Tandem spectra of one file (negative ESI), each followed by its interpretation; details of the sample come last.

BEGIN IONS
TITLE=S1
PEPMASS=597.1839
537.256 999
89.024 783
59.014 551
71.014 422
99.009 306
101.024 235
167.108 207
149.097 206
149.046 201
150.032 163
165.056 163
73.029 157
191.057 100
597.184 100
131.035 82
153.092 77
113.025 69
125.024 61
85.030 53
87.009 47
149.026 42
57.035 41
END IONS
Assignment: Fragments with one fitting formula: 167.108 C10H15O2-, 153.092 C9H13O2-, 149.097 C10H13O-, 149.046 C5H9O5-, 131.035 C5H7O4-, 125.024 C6H5O3-, 113.025 C5H5O3-, 101.024 C4H5O3-, 99.009 C4H3O3-, 89.024 C3H5O3-, 85.030 C4H5O2-, 73.029 C3H5O2-, 71.014 C3H3O2-, 59.014 C2H3O2-. No confident formula. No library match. Collision energy 27.5.

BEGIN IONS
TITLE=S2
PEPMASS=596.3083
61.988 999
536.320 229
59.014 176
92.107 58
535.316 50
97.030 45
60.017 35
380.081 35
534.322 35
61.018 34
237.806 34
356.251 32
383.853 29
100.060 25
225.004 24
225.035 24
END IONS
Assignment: Fragments with one fitting formula: 59.014 C2H3O2-. Candidate ion formulas, none certain: C30H46NO11- (score 0.24, explains 59%). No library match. Collision energy 27.5.

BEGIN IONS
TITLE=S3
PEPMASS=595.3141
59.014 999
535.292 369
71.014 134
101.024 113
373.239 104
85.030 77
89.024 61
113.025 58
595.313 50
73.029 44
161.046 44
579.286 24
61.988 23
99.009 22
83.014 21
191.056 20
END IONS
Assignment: Tentative composition C31H47O11-. Collision energy 27.5.
Peak assignments: 59.014: C2H3O2-; 71.014: C3H3O2-; 73.029: C3H5O2-; 85.030: C4H5O2-; 89.024: C3H5O3-; 101.024: C4H5O3-; 113.025: C5H5O3-; 161.046: C6H9O5-; 373.239: C23H33O4-; 535.292: C29H43O9-; 595.313: C31H47O11- precursor

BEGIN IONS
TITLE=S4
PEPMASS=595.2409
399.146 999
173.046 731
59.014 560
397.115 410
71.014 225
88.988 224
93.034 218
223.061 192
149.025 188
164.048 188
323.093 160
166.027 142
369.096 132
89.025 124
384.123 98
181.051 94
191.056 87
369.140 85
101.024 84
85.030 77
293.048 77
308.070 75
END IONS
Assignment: Candidate ion formulas, none certain: C33H34F3N2O5- (score 0.73, explains 100%); C29H39O13- (score 0.23, explains 96%). Top candidate: [M-H]- of C33H35F3N2O5. If C33H34F3N2O5-: main product ions: 384.123 C22H17F3NO2-, 369.140 C24H18FN2O-, 369.096 C18H16F3O5-, 323.093 C19H15O5-, 308.070 C19H9F3N-, 223.061 C11H11O5-, 173.046 C7H9O5-, 101.024 C4H5O3-, 93.034 C6H5O-, 89.025 C3H5O3-, 88.988 C2HO4-, 85.030 C4H5O2-, 71.014 C3H3O2-, 59.014 C2H3O2-. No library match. Collision energy 27.5.

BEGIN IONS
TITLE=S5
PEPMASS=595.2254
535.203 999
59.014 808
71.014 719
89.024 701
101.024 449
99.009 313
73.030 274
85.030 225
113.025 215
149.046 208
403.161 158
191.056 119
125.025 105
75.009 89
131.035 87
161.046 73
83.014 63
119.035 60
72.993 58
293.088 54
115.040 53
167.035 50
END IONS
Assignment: Candidate ion formulas, none certain: C25H39O16- (score 0.60, explains 100%). If C25H39O16-: main product ions: 535.203 C23H35O14-, 403.161 C18H27O10-, 293.088 C11H17O9-, 191.056 C7H11O6-, 167.035 C8H7O4-, 161.046 C6H9O5-, 149.046 C5H9O5-, 131.035 C5H7O4-, 125.025 C6H5O3-, 119.035 C4H7O4-, 115.040 C5H7O3-, 113.025 C5H5O3-, 101.024 C4H5O3-, 99.009 C4H3O3-, 89.024 C3H5O3-, 85.030 C4H5O2-, 83.014 C4H3O2-, 75.009 C2H3O3-, 73.030 C3H5O2-, 72.993 C2HO3-, 71.014 C3H3O2-, 59.014 C2H3O2-. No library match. Collision energy 27.5.

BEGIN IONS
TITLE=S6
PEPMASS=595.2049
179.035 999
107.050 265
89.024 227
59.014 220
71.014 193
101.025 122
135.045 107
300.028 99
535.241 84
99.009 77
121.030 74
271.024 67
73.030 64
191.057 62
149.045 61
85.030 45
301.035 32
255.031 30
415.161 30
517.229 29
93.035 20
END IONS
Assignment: Fragments with one fitting formula: 149.045 C5H9O5-, 107.050 C7H7O-, 101.025 C4H5O3-, 99.009 C4H3O3-, 89.024 C3H5O3-, 73.030 C3H5O2-, 71.014 C3H3O2-, 59.014 C2H3O2-. Candidate ion formulas, none certain: C28H35O14- (score 0.34, explains 90%). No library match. Collision energy 27.5.

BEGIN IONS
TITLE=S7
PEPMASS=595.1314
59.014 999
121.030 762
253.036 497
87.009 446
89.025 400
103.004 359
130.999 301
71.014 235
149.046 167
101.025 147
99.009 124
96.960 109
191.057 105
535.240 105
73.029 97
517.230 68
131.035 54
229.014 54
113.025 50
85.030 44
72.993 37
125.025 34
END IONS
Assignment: Candidate ion formulas, none certain: C26H27O16- (score 0.61, explains 90%). Top candidate: [M-H]- of C26H28O16. If C26H27O16-: main product ions: 253.036 C11H9O7-, 191.057 C7H11O6-, 149.046 C5H9O5-, 131.035 C5H7O4-, 130.999 C4H3O5-, 121.030 C7H5O2-, 113.025 C5H5O3-, 103.004 C3H3O4-, 101.025 C4H5O3-, 99.009 C4H3O3-, 89.025 C3H5O3-, 87.009 C3H3O3-, 85.030 C4H5O2-, 73.029 C3H5O2-, 71.014 C3H3O2-, 59.014 C2H3O2-. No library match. Collision energy 27.5.

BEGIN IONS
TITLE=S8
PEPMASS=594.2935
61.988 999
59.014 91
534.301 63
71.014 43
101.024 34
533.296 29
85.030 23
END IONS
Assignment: Fragments with one fitting formula: 59.014 C2H3O2-. Candidate ion formulas, none certain: C27H48NO11S- (score 0.16, explains 91%). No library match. Collision energy 27.5.

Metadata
Source given for the study: Crataegus pinnatifida
Mass spectrometer: Q Exactive
Project: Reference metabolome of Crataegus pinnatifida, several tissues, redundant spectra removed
